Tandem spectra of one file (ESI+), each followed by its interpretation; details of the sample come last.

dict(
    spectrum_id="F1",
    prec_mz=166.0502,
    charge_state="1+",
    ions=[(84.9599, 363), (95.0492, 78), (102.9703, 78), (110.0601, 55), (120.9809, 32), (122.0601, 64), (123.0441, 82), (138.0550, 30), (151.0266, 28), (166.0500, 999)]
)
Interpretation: Ion formula C8H8NO3+; adduct and structure open. Possibly formed in the source. Elutes at 2.1 min.

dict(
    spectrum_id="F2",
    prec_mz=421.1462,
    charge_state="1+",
    ions=[(137.0489, 63), (153.0569, 68), (181.0370, 144, "C8H7NO4+•"), (196.0606, 689, "C9H10NO4+"), (197.0639, 70), (224.0257, 32), (224.0557, 999, "C10H10NO5+"), (225.0591, 143), (242.0662, 163, "C10H12NO6+")]
)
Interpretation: [M+NH4]+ of C16H21NO11; probably COc1ccc2c(c1OC)OC(OC1OC(CO)C(O)C(O)C1O)C(=O)N2O or a near isomer. Class: Organooxygen compounds. Elutes at 2.1 min.
Chance of each structure for C16H21NO11 [M+NH4]+: COc1ccc2c(c1OC)OC(OC1OC(CO)C(O)C(O)C1O)C(=O)N2O: 72%; not listed: 28%

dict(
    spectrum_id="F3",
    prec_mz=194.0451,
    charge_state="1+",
    ions=[(95.0492, 193, "C6H7O+ (C3HNO3 lost)"), (110.0602, 492, "C6H8NO+ (C3O3 lost)"), (135.0441, 150, "C8H7O2+ (CHNO2 lost)"), (138.0551, 142, "C7H8NO2+ (C2O2 lost)"), (149.0474, 121, "C8H7NO2+•"), (150.0552, 131, "C8H8NO2+ (CO2 lost)"), (166.0501, 999, "C8H8NO3+ (CO lost)"), (167.0535, 115), (178.0499, 183), (194.0450, 737, "C9H8NO4+ (precursor)")]
)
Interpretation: Ion formula C9H8NO4+; adduct and structure open. Elutes at 2.1 min.
Chance of each structure: DIMBOA, COc1ccc2c(c1)OC(O)C(=O)N2O as [M+H-H2O]+: 30%; COc1ccc2c(c1)N(O)C(=O)C2=O as [M+H]+: 5%; not listed: 65%

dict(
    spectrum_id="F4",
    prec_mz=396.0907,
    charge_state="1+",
    ions=[(85.0292, 96, "C4H5O2+"), (113.0974, 163), (127.0407, 105), (147.0459, 137), (177.0565, 76), (185.0422, 999, "C6H10NaO5+"), (186.0476, 80), (203.0524, 207, "C6H12NaO6+"), (231.0481, 371, "C7H12NaO7+"), (235.0979, 98, "C13H15O4+")]
)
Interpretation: Tentatively DIMBOA + O-Hex, COc1ccc2c(c1)OC(OC1OC(CO)C(O)C(O)C1O)C(=O)N2O or a related isomer (C15H19NO10, [M+Na]+). This scan alone may not settle the call. Elutes at 2.1 min.
Chance of each structure for C15H19NO10 [M+Na]+: DIMBOA + O-Hex, COc1ccc2c(c1)OC(OC1OC(CO)C(O)C(O)C1O)C(=O)N2O: 60%; O=C1C(OC2OC(CO)C(O)C(O)C2O)Oc2cc(CO)ccc2N1O: 4%; COC(=O)CC(C=CC(=O)O)=C(C#N)OC1OC(CO)C(O)C(O)C1O: 3%; not listed: 33%

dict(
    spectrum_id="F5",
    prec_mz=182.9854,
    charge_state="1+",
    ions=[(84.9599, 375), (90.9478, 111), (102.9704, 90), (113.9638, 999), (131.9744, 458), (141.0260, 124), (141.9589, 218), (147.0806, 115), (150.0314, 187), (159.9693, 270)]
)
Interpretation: Likely inorganic or metal-containing ion. Elutes at 2.1 min.

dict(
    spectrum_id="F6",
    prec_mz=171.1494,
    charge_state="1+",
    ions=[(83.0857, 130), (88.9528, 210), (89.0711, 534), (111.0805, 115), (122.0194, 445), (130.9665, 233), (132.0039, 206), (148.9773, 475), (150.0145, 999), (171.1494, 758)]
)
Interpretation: Tentative composition C9H19N2O+. The call may need more than this one scan. Much of the strong signal is not assigned to this ion. Elutes at 2.1 min.

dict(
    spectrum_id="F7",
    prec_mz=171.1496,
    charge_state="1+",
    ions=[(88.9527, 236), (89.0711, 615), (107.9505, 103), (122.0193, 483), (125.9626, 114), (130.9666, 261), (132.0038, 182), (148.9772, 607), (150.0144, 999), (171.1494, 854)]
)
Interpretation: Tentative composition C9H19N2O+. The call may need more than this one scan. Much of the strong signal is not assigned to this ion. Elutes at 1.9 min.

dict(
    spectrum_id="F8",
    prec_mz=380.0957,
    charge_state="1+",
    ions=[(185.0422, 67, "C6H10NaO5+"), (200.0318, 18, "C9H7NNaO3+"), (218.0427, 174, "C9H9NNaO4+"), (219.0460, 20), (380.0957, 999, "C15H19NNaO9+ (precursor)")]
)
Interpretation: [M+Na]+ of C15H19NO9; probably HMBOA + O-Hex, COc1ccc2c(c1)OC(OC1OC(CO)C(O)C(O)C1O)C(=O)N2 or a near isomer. Elutes at 1.9 min.
Chance of each structure for C15H19NO9 [M+Na]+: HMBOA + O-Hex, COc1ccc2c(c1)OC(OC1OC(CO)C(O)C(O)C1O)C(=O)N2: 70%; cyclo-dopa 5-O-glucoside, O=C(O)C1Cc2cc(OC3OC(CO)C(O)C(O)C3O)c(O)cc2N1: 8%; O=C1Nc2ccc(CO)cc2OC1OC1OC(CO)C(O)C(O)C1O: 3%; not listed: 19%

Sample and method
Source: Zea mays
Acquired on: Q-Exactive
Preparation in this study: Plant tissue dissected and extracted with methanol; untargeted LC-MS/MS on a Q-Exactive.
Extract: methanol
Material: corn plant tissue
Treatment: untreated control
Project: Corn-Bacillus Interaction V
Keywords: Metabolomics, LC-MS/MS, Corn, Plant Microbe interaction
